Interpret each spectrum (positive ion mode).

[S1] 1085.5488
423.3636 999 C30H47O+
145.0512 367 C6H9O4+
424.3675 339
405.3534 267 C30H45+
163.0620 188 C6H11O5+
217.1968 123 C16H25+
581.3852 110
567.4039 96
127.0403 96 C6H7O3+
141.0197 91 C6H5O4+
599.3948 75 C36H55O7+
425.3750 69
177.1642 69 C13H21+
201.1667 67 C15H21+
406.3549 65
203.1804 64 C15H23+
421.3487 62 C30H45O+
159.0305 58 C6H7O5+
365.3215 55 C27H41+
507.1342 54
568.4040 45
189.1654 42 C14H21+
191.1809 40 C14H23+
Identity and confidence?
[M+H]+ of C54H84O22; a weak lead is CC1=C(O)C(=O)CC(OC2CC(C)(C)CC3C4=CCC5C6(C)CCC(OC7OC(C(=O)O)C(O)C(O)C7OC7OC(CO)C(O)C(O)C7OC7OC(CO)C(O)C(O)C7O)C(C)(CO)C6CCC5(C)C4(C)CCC23C)O1 or something close to it. Class: Prenol lipids. RT 362 s.
Structure candidates for C54H84O22 [M+H]+, most likely first: CC1=C(O)C(=O)CC(OC2CC(C)(C)CC3C4=CCC5C6(C)CCC(OC7OC(C(=O)O)C(O)C(O)C7OC7OC(CO)C(O)C(O)C7OC7OC(CO)C(O)C(O)C7O)C(C)(CO)C6CCC5(C)C4(C)CCC23C)O1 0.70; CC1=C(O)C(=O)CC(OC23CCC(C)(C)CC2C2=CCC4C5(C)CCC(OC6OC(C(=O)O)C(O)C(O)C6OC6OC(CO)C(O)C(O)C6OC6OC(CO)C(O)C(O)C6O)C(C)(CO)C5CCC4(C)C2(C)CC3C)O1 0.07; other 0.23

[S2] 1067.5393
439.3577 999 C30H47O2+
421.3470 829 C30H45O+
145.0516 619 C6H9O4+
422.3514 503
423.3655 271 C30H47O+
440.3594 263
217.1979 213 C16H25+
147.0669 206 C6H11O4+
583.4058 200
565.3935 177
141.0190 164 C6H5O4+
203.1788 147
403.3370 142 C30H43+
129.0575 141 C6H9O3+
127.0407 127 C6H7O3+
163.0614 126 C6H11O5+
177.1641 125 C13H21+
393.3561 124 C29H45+
309.1192 121 C12H21O9+
615.3878 116
191.1818 103 C14H23+
205.1986 101 C15H25+
622.0302 94
218.1996 94
99.0457 93 C5H7O2+
584.4142 93
175.1488 91 C13H19+
405.3584 89
189.1640 87 C14H21+
287.0799 80 C12H15O8+
616.3924 79
305.0842 79 C19H13O4+
85.0283 78 C4H5O2+
217.1572 78
441.3639 76
159.0272 75
Annotation?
Ion formula probably C54H83O21+. RT 362 s.

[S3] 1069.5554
423.3629 999 C30H47O+
424.3661 349
145.0507 286 C6H9O4+
405.3525 243 C30H45+
567.4033 122
217.1965 96 C16H25+
127.0405 92 C6H7O3+
406.3563 84
599.3947 84 C36H55O7+
581.3845 77
203.1812 71 C15H23+
201.1648 61 C15H21+
141.0193 61 C6H5O4+
147.0666 60 C6H11O4+
568.4087 53
365.3237 52 C27H41+
441.3724 52 C30H49O2+
189.1649 48 C14H21+
425.3704 47
177.1653 46 C13H21+
129.0560 44 C6H9O3+
600.3973 41
What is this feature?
Likely Soyasaponin bg, CC1=C(O)C(=O)CC(OC2CC(C)(C)CC3C4=CCC5C6(C)CCC(OC7OC(C(=O)O)C(O)C(O)C7OC7OC(CO)C(O)C(O)C7OC7OC(C)C(O)C(O)C7O)C(C)(CO)C6CCC5(C)C4(C)CCC23C)O1 or a close isomer (C54H84O21, [M+H]+). RT 363 s.
Structure candidates for C54H84O21 [M+H]+, most likely first: Soyasaponin bg, CC1=C(O)C(=O)CC(OC2CC(C)(C)CC3C4=CCC5C6(C)CCC(OC7OC(C(=O)O)C(O)C(O)C7OC7OC(CO)C(O)C(O)C7OC7OC(C)C(O)C(O)C7O)C(C)(CO)C6CCC5(C)C4(C)CCC23C)O1 0.72; other 0.28

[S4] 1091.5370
1091.5369 999
507.1350 153
423.3606 63 C28H48NaO+
145.0516 48 C6H9O4+
508.1340 38
331.1046 25
963.4658 25
127.0409 18 C6H7O3+
445.1313 16
405.3517 16
424.3693 16
1089.5319 14
964.4535 14
217.1975 13 C16H25+
981.4737 13
622.0262 13
147.0686 12
101.0243 11 C4H5O3+
197.0786 10
125.0617 10 C7H9O2+
95.0889 10
491.2389 10
109.1012 10
85.0298 9 C4H5O2+
129.0569 9 C6H9O3+
979.4307 8 C46H68NaO21+
189.1663 8 C14H21+
703.4103 8
123.0812 7
139.0771 7 C8H11O2+
205.1671 7
146.0524 7
481.0969 7
489.1186 7
369.1896 7
509.1418 6
Best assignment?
[M+Na]+ of C54H84O21; a weak lead is Soyasaponin bg, CC1=C(O)C(=O)CC(OC2CC(C)(C)CC3C4=CCC5C6(C)CCC(OC7OC(C(=O)O)C(O)C(O)C7OC7OC(CO)C(O)C(O)C7OC7OC(C)C(O)C(O)C7O)C(C)(CO)C6CCC5(C)C4(C)CCC23C)O1 or something close to it. Class: Prenol lipids. RT 365 s.
Structure candidates for C54H84O21 [M+Na]+, most likely first: Soyasaponin bg, CC1=C(O)C(=O)CC(OC2CC(C)(C)CC3C4=CCC5C6(C)CCC(OC7OC(C(=O)O)C(O)C(O)C7OC7OC(CO)C(O)C(O)C7OC7OC(C)C(O)C(O)C7O)C(C)(CO)C6CCC5(C)C4(C)CCC23C)O1 0.69; other 0.31

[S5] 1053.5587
407.3692 999 C30H47+
145.0522 334 C6H9O4+
408.3716 326
425.3790 235 C30H49O+
147.0663 148 C6H11O4+
191.1803 130 C14H23+
217.1948 124 C16H25+
177.1642 110 C13H21+
601.4084 99
129.0558 98 C6H9O3+
203.1781 93
409.3778 91
141.0173 89
305.0874 85
127.0403 72 C6H7O3+
189.1658 64 C14H21+
622.0223 62
163.0645 59
426.3802 52
255.0866 50 C12H15O6+
269.2294 50 C20H29+
201.1666 50 C15H21+
109.1030 49 C8H13+
197.0762 47
123.0434 47
123.0812 47
218.2020 46
205.1983 46 C15H25+
271.2449 44 C20H31+
323.0954 44 C19H15O5+
159.0315 41 C6H7O5+
What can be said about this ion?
[M+H-2H2O]+ of C54H88O22; a weak lead is CC1OC(OC2C(OC3C(OC4CCC5(C)C(CCC6(C)C5CC=C5C7CC(C)(C)CC(O)C7(C)CCC56C)C4(C)C)OC(C(=O)O)C(O)C3O)OC(CO)C(O)C2OC2OC(CO)C(O)C(O)C2O)C(O)C(O)C1O or something close to it. RT 375 s.
Structure candidates for C54H88O22 [M+H-2H2O]+, most likely first: CC1OC(OC2C(OC3C(OC4CCC5(C)C(CCC6(C)C5CC=C5C7CC(C)(C)CC(O)C7(C)CCC56C)C4(C)C)OC(C(=O)O)C(O)C3O)OC(CO)C(O)C2OC2OC(CO)C(O)C(O)C2O)C(O)C(O)C1O 0.08; CC1OC(OC2C(OC3C(OC4CCC5(C)C(CCC6(C)C5CC=C5C7CC(C)(C)CC(OC8OC(CO)C(O)C(O)C8O)C7(C)CCC56C)C4(C)C)OC(C(=O)O)C(O)C3O)OC(CO)C(O)C2O)C(O)C(O)C1O 0.05; other 0.87

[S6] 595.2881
335.2592 999 C21H35O3+
336.2633 219
155.0120 136 C3H8O5P+
261.2224 113 C18H29O+
261.0368 73
121.1030 71 C9H13+
98.9860 71 H4O4P+
95.0869 63 C7H11+
93.0718 60 C7H9+
107.0872 57 C8H11+
119.0872 56 C9H11+
133.1026 51 C10H13+
173.0239 50
81.0723 46 C6H9+
135.1180 45 C10H15+
335.0703 44
123.0424 41
What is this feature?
Probably LPI 18:3, C27H47O12P, as [M+H]+. RT 376 s.

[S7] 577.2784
155.0115 999 C3H8O5P+
335.2596 450 C21H35O3+
121.1021 300 C9H13+
123.0433 285
95.0870 278 C7H11+
261.2200 268
123.0839 222
255.1227 209
181.0843 171
235.1328 162 C14H19O3+
161.1316 155
123.1181 141 C9H15+
267.1173 141
98.9857 137 H4O4P+
223.0972 131 C12H15O4+
209.0789 125
111.0824 124 C7H11O+
293.1371 124 C23H17+
145.1009 122 C11H13+
337.1974 117 C19H30O3P+
179.0700 115
195.1024 112
237.1172 111
293.1719 110
107.0860 106 C8H11+
119.0879 105 C9H11+
93.0709 104 C7H9+
137.0580 103
269.1341 102
336.2652 96
177.0922 96 C11H13O2+
239.1260 94
295.1488 94
323.1483 94 C17H23O6+
173.1334 93 C13H17+
329.1540 93 C16H26O5P+
Best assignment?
Tentatively the lipid LPI 18:3 (C27H47O12P, [M+H-H2O]+). Another ion of the same compound would help confirm this. RT 377 s.

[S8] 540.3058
481.2327 999 C23H39NaO7P+
209.0795 407
181.0859 356
123.0426 312
179.1073 300
267.1179 300
482.2365 298
104.1079 279 C5H14NO+
295.1187 221
251.1291 209
146.9836 205 C2H5NaO4P+
195.1033 188
307.1523 185
137.0577 180
293.1394 177
283.1223 176
123.0814 175
223.0967 169
197.0799 166
139.0762 165
255.1243 164
169.0892 159 C9H13O3+
193.0861 158
295.1550 156
237.1138 149
253.1060 147
179.0674 144
277.1423 142 C14H22NaO4+
165.0542 130 C7H10NaO3+
279.1552 129
139.0066 128
309.1682 127
540.3030 127
323.1488 119
163.1146 114 C11H15O+
296.1562 114
What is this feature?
Probably LPC 18:3, C26H48NO7P, as [M+Na]+. Another ion of the same compound would help confirm this. RT 390 s.

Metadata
Organism listed for the study: Homo sapiens
Mass spectrometer: maXis II
Sample metadata: food description: DAGBANTUYA; material: cowpea
Dataset: Foodomics - Workshop Dataset
Accession: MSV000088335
